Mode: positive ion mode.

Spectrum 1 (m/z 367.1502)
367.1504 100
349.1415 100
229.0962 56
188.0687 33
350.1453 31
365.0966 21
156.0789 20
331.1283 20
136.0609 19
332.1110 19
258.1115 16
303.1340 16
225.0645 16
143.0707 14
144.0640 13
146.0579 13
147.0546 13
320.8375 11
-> Likely 1-beta-D-Glucopyranosyl-L-tryptophan, NC(Cc1cn(C2OC(CO)C(O)C(O)C2O)c2ccccc12)C(=O)O or a close isomer (C17H22N2O7, [M+H]+). This scan alone may not settle the call. Retention 2.4 min.
Ranked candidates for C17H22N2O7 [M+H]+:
  Tryptophan 2-C-mannoside, NC(Cc1c(C2OC(CO)C(O)C(O)C2O)[nH]c2ccccc12)C(=O)O: 0.30
  1-beta-D-Glucopyranosyl-L-tryptophan, NC(Cc1cn(C2OC(CO)C(O)C(O)C2O)c2ccccc12)C(=O)O: 0.20
  O=C(O)C1Cc2c([nH]c3ccccc23)C(C(O)C(O)C(O)C(O)CO)N1: 0.03
  none of these: 0.47
Annotated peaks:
  136.0609 C4H10NO4+
  143.0707 C7H11O3+
  225.0645 C10H11NO5+•
  258.1115 C12H18O6+•
  303.1340 C16H19N2O4+ (CH2O2 + H2O lost)
  331.1283 C17H19N2O5+ (2 H2O lost)
  349.1415 C17H21N2O6+ (H2O lost)
  367.1504 precursor

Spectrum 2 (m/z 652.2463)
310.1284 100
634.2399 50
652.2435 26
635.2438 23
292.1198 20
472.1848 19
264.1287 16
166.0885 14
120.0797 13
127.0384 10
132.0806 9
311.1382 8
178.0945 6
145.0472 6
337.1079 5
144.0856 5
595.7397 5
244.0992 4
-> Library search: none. No confident formula. Losses from the precursor: C6H12O6 to 472.1848. Small ions: 132.0806 C9H10N+. Retention 2.5 min.

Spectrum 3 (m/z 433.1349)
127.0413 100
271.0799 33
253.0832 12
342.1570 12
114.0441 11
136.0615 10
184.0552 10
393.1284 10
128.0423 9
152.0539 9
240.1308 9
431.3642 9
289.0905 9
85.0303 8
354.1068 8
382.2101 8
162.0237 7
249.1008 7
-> Ion C18H25O12+, likely [M+H]+ of C18H24O12; structure open. Some main peaks are unassigned, so the spectrum may be mixed. Retention 2.6 min.

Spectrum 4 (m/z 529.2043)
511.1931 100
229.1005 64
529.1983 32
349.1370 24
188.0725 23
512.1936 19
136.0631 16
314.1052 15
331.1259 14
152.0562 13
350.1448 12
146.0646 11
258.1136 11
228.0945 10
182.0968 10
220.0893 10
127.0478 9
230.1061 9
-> Ion C23H33N2O12+, likely [M+H]+ of C23H32N2O12; structure open. This scan alone may not settle the call. Retention 2.6 min.
Ranked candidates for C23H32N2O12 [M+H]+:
  NC(Cc1c[nH]c2ccccc12)C(=O)OC1C(OC2(CO)OC(CO)C(O)C2O)OC(CO)C(O)C1O: 0.11
  none of these: 0.89
Annotated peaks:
  136.0631 C7H8N2O+•
  152.0562 C4H10NO5+
  182.0968 C13H12N+
  228.0945 C18H12+•
  258.1136 C15H16NO3+
  331.1259 C14H21NO8+•
  349.1370 C14H23NO9+•
  350.1448 C14H24NO9+ (C9H9NO3 lost)
  511.1931 C23H31N2O11+ (H2O lost)
  529.1983 precursor

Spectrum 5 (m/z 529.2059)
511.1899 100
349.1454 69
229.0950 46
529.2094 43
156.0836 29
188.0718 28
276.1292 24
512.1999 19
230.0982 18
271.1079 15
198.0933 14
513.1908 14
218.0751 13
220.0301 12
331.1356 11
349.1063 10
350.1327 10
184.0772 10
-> Ion C23H33N2O12+, likely [M+H]+ of C23H32N2O12; structure open. This scan alone may not settle the call. Retention 2.6 min.
Ranked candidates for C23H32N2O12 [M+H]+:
  NC(Cc1c[nH]c2ccccc12)C(=O)OC1C(OC2(CO)OC(CO)C(O)C2O)OC(CO)C(O)C1O: 0.11
  none of these: 0.89
Annotated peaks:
  188.0718 C11H10NO2+
  220.0301 C3H10NO10+
  229.0950 C10H15NO5+•
  271.1079 C15H15N2O3+
  331.1356 C10H23N2O10+ (C13H10O2 lost)
  349.1063 C21H17O5+ (C2H16N2O7 lost)
  350.1327 C13H22N2O9+•
  512.1999 C23H32N2O11+•
  529.2094 precursor

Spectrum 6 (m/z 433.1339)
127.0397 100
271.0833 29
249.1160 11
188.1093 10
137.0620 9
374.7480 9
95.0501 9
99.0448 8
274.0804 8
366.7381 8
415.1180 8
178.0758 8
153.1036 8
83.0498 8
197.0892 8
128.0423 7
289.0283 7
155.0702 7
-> Ion C18H25O12+, likely [M+H]+ of C18H24O12; structure open. This scan alone may not settle the call. Retention 2.6 min.
Annotated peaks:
  83.0498 C5H7O+
  95.0501 C6H7O+
  99.0448 C5H7O2+
  127.0397 C6H7O3+
  155.0702 C8H11O3+

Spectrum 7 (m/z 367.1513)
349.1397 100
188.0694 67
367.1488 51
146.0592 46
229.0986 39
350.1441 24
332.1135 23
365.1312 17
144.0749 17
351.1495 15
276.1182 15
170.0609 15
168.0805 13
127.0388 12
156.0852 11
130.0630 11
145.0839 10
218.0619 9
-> The ion is C17H23N2O7+. This scan alone may not settle the call. Retention 2.6 min.

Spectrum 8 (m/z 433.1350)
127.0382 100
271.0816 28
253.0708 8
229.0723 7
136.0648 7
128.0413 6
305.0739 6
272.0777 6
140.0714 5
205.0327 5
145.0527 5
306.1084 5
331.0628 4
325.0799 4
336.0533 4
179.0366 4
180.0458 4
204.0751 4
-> Ion C18H25O12+, likely [M+H]+ of C18H24O12; structure open. Retention 2.6 min.

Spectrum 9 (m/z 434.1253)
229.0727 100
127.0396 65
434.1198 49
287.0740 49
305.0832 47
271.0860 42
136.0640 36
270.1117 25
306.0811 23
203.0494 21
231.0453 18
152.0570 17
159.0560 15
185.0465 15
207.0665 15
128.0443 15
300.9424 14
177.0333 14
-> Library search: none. No confident formula. Losses from the precursor: C5H7NO3 to 305.0832, C8H13NO5 to 231.0453. Small ions: 127.0396 C6H7O3+. Retention 2.7 min.

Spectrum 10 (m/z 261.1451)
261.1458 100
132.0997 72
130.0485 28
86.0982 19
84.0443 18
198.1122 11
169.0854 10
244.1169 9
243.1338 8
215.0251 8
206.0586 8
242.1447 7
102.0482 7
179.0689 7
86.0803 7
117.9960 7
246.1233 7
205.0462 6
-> The ion is C11H21N2O5+. Retention 2.7 min.

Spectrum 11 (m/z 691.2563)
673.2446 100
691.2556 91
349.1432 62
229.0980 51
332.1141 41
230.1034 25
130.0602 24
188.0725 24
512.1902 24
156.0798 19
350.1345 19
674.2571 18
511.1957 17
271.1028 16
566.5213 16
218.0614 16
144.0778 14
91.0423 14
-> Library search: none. No confident formula. Losses from the precursor: H2O to 673.2446. Retention 2.8 min.

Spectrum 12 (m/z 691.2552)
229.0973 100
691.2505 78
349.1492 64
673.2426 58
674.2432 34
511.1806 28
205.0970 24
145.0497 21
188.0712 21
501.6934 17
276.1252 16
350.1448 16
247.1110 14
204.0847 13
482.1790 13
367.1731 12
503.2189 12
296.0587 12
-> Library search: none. No confident formula. Retention 2.8 min.

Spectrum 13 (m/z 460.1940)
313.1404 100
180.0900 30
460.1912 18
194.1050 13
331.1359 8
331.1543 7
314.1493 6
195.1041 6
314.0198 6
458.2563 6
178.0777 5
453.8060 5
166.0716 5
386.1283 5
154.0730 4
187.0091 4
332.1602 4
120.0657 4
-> Tentatively 5-methyltetrahydrofolic acid, CN1c2c(nc(N)[nH]c2=O)NCC1CNc1ccc(C(=O)NC(CCC(=O)O)C(=O)O)cc1 (C20H25N7O6, [M+H]+). Retention 2.8 min.
Ranked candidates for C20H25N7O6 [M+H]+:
  5-methyltetrahydrofolic acid, CN1c2c(nc(N)[nH]c2=O)NCC1CNc1ccc(C(=O)NC(CCC(=O)O)C(=O)O)cc1: 0.56
  Nc1nc2c(c(=O)[nH]1)NC(CCNc1ccc(C(=O)NC(CCC(=O)O)C(=O)O)cc1)CN2: 0.14
  none of these: 0.30
Annotated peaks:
  120.0657 C4H10NO3+
  154.0730 C5H8N5O+
  166.0716 C5H12NO5+
  180.0900 C9H12N2O2+•
  194.1050 C8H12N5O+
  331.1359 C11H19N6O6+ (C9H7N lost)
  460.1912 precursor

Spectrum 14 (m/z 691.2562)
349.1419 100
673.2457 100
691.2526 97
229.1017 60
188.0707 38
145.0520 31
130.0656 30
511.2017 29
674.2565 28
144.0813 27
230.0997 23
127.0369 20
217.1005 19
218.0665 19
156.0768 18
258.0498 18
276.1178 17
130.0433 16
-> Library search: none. No confident formula. Losses from the precursor: H2O to 673.2457. Small ions: 156.0768 C6H10N3O2+, 144.0813 C10H10N+, 130.0656 C9H8N+. Commonly read as 130.0656 (indole methylene), though other structures fit. Retention 2.8 min.

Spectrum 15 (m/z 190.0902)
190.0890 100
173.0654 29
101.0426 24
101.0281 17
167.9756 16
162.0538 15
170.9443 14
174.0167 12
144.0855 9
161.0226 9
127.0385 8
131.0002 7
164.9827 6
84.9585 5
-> Ion formula probably C8H16NO2S+. Retention 3.2 min.

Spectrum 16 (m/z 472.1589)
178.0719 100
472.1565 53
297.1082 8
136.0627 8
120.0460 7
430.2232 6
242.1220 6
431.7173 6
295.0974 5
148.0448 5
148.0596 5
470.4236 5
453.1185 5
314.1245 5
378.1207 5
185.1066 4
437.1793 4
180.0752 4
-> Ion C20H22N7O7+, likely [M+H]+ of C20H21N7O7; structure open. Retention 3.2 min.
Ranked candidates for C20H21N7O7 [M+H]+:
  10-Formyldihydrofolate, Nc1nc2c(c(=O)[nH]1)N=C(CN(C=O)c1ccc(C(=O)NC(CCC(=O)O)C(=O)O)cc1)CN2: 0.46
  none of these: 0.54
Annotated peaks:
  136.0627 C5H6N5+
  297.1082 C13H17N2O6+ (C7H5N5O lost)
  378.1207 C19H16N5O4+ (CH6N2O3 lost)
  472.1565 precursor

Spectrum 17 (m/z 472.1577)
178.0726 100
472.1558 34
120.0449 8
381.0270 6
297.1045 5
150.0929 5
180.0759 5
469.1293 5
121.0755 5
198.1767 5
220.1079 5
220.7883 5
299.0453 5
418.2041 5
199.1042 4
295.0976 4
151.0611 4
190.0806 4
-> Ion C20H22N7O7+, likely [M+H]+ of C20H21N7O7; structure open. Class: Carboxylic acids and derivatives. Retention 3.2 min.
Ranked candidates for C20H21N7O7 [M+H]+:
  10-Formyldihydrofolate, Nc1nc2c(c(=O)[nH]1)N=C(CN(C=O)c1ccc(C(=O)NC(CCC(=O)O)C(=O)O)cc1)CN2: 0.46
  none of these: 0.54
Annotated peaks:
  120.0449 C7H6NO+
  121.0755 C7H9N2+
  178.0726 C7H8N5O+
  220.1079 C11H14N3O2+
  472.1558 precursor

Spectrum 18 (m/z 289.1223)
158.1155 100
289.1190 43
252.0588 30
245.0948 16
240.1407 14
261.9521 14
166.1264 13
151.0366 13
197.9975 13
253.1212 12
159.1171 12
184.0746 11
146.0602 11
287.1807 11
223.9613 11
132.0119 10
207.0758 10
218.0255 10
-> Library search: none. No confident formula. Retention 3.3 min.

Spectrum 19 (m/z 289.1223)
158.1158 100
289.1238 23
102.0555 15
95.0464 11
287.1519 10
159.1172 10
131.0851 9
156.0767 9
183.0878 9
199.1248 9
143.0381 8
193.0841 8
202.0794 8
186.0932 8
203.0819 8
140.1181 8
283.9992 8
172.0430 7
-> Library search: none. No confident formula. Small ions: 131.0851 C10H11+, 102.0555 C4H8NO2+. Retention 3.3 min.

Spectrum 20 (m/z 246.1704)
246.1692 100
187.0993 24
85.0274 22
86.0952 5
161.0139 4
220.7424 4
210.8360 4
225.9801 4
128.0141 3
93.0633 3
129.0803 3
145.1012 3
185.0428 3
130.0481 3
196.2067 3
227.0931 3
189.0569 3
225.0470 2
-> Ion formula probably C12H24NO4+. Retention 3.3 min.

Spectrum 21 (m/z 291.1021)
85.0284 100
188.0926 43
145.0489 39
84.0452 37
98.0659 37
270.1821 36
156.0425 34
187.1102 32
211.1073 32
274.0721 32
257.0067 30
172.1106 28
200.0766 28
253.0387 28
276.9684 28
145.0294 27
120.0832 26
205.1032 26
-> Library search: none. No confident formula. Small ions: 85.0284 C4H5O2+, 84.0452 C4H6NO+. Commonly read as 84.0452 (glutamate or glutamine fragment), though other structures fit. Retention 3.4 min.

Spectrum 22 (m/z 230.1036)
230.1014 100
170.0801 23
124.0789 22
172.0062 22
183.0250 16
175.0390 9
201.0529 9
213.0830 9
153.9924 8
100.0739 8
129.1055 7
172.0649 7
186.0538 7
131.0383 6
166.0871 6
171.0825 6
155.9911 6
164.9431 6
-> Ion formula probably C10H16NO5+. This scan alone may not settle the call. Retention 3.5 min.

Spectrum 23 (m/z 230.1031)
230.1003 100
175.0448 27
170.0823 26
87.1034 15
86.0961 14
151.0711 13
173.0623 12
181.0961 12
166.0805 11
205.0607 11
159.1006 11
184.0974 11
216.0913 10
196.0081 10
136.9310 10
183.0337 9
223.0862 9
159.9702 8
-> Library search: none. No confident formula. Losses from the precursor: CH2O2 to 184.0974, C2H4O2 to 170.0823. Small ions: 170.0823 C8H12NO3+, 86.0961 C5H12N+. Commonly read as 86.0961 (leucine or isoleucine immonium), though other structures fit. Retention 3.5 min.

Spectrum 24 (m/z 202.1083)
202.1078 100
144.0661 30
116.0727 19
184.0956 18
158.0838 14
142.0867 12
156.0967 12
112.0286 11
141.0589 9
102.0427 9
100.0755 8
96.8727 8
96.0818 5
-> The ion is C9H16NO4+. This scan alone may not settle the call. Retention 3.5 min.

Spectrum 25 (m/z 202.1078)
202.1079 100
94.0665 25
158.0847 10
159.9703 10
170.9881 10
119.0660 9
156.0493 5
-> The ion is C9H16NO4+. This scan alone may not settle the call. Retention 3.5 min.

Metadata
Organism: Mus musculus
MS platform: Bruker impact HD (Q-TOF)
Time: embryonic day 17.5
Material: fetal liver
Project: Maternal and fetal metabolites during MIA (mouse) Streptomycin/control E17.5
